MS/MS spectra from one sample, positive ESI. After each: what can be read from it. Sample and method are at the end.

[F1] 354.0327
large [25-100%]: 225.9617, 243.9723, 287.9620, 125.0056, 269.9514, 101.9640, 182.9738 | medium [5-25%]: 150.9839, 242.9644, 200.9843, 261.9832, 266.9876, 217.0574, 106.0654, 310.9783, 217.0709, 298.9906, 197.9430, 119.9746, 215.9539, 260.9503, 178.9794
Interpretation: Likely inorganic or metal-containing ion. tR 882 s.

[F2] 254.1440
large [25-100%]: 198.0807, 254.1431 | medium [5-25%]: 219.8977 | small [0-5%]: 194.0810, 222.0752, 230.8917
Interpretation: Tentatively Irgarol, CSc1nc(NC2CC2)nc(NC(C)(C)C)n1 (C11H19N5S, [M+H]+). Likely class: Triazines. tR 880 s.
Candidates for C11H19N5S [M+H]+, with the chance of each: Irgarol, CSc1nc(NC2CC2)nc(NC(C)(C)C)n1, p=0.69; none of these, p=0.31
Fragment ions: 198.0807 C7H12N5S+ (C4H8 lost); 254.1431 precursor

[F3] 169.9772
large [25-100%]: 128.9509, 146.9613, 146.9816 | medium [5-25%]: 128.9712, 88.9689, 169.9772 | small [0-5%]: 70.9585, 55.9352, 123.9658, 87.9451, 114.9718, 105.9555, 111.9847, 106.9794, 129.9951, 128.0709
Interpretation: Likely inorganic or metal-containing ion. tR 879 s.

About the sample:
Source given for the study: environmental samples
Sample metadata: material: marine dissolved organic matter, PPL extract; extract: PPL solid-phase extraction; method: laboratory 8
Dataset: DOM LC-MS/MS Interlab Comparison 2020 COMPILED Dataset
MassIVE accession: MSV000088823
